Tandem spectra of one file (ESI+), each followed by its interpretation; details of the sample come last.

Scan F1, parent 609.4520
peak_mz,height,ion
591.4393,1000,C39H59O4+ (H2O lost)
517.4025,363,C36H53O2+ (C3H8O3 lost)
307.2261,242,C19H31O3+
273.8185,215,
592.4435,210,
206.0458,191,
359.2570,166,C23H35O3+
309.2414,137,
285.2209,137,C20H29O+
535.4140,99,C36H55O3+ (C3H6O2 lost)
283.2046,93,C20H27O+
499.3934,88,C36H51O+ (C3H10O4 lost)
357.2419,77,C23H33O3+
267.2102,58,C20H27+
518.4090,53,
449.8395,45,
215.1783,44,
284.0771,43,
202.2334,40,
What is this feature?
Ion formula probably C39H61O5+. Confidence 0.51. Retention 2141 s.

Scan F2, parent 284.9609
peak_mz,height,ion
222.9684,1000,
194.9747,643,C3H10Cl2O3P+ (C3H3ClO lost)
186.9919,252,
260.8898,203,
278.9003,156,
160.9763,142,
124.9997,120,
171.9588,74,
273.8189,70,
206.0439,64,
What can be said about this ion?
[M+H]+ of C6H12Cl3O4P, probably Tris(2-chloroethyl) phosphate, O=P(OCCCl)(OCCCl)OCCCl. Class: Organic phosphoric acids and derivatives. Confidence 0.81. Retention 2317 s.
Possible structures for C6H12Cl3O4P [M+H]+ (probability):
- 0.81 Tris(2-chloroethyl) phosphate, O=P(OCCCl)(OCCCl)OCCCl
- 0.05 2-[bis(2-chloroethoxy)phosphoryl]ethyl hypochlorite, O=P(CCOCl)(OCCCl)OCCCl
- 0.14 something else

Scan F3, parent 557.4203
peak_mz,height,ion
539.4091,1000,C35H55O4+ (H2O lost)
465.3726,459,C32H49O2+ (C3H8O3 lost)
273.8191,410,
206.0489,345,
540.4120,157,
447.3611,152,C32H47O+ (C3H10O4 lost)
466.3763,112,
307.2265,99,C19H31O3+
202.2316,99,
483.3833,87,C32H51O3+ (C3H6O2 lost)
205.9626,76,
206.1354,72,
472.2393,55,
309.2420,54,C19H33O3+
284.0783,52,
449.8271,51,
305.2083,49,
170.1638,48,
253.9436,45,
145.8920,45,
516.2753,44,
520.1606,43,
What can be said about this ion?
Ion C35H57O5+, likely [M+H]+ of C35H56O5; structure open. Confidence 0.74. Retention 2052 s.

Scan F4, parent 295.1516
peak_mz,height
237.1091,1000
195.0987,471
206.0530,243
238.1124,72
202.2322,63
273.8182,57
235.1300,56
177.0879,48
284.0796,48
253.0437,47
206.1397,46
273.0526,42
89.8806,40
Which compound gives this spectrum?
No confident formula. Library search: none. Retention 2112 s.

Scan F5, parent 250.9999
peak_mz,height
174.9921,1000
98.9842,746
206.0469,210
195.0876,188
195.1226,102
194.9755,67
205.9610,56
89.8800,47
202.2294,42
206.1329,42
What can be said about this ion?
Ion formula probably C6H14Cl2O4P+. Confidence 0.66. Retention 2703 s.
Possible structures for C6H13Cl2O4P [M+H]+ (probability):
- 0.31 Bis-(1-chloro-2-propyl) phosphate, CC(CCl)OP(=O)(O)OC(C)CCl
- 0.69 something else

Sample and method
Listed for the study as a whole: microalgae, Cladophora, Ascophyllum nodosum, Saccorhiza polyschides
Instrument: LTQ Orbitrap
Study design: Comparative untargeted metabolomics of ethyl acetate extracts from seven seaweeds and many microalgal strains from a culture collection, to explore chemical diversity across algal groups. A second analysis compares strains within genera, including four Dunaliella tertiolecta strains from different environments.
Strain: CCAP 1070-2
Material: microalgal culture extract
Extract: ethyl acetate
Dataset: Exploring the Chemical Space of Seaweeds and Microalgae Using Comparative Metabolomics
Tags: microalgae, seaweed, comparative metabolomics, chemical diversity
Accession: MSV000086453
